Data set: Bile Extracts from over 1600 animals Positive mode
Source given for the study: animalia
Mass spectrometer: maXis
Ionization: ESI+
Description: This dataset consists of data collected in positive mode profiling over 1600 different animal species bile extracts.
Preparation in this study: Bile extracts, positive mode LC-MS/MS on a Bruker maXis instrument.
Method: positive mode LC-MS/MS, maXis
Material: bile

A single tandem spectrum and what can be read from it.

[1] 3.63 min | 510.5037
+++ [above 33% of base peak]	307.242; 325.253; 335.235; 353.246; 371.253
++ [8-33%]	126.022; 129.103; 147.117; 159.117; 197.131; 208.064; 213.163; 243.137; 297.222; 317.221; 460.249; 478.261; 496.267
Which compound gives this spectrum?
Low-mass fragments fit 159.117 C12H15+, 147.117 C11H15+, 129.103 C6H13N2O+.
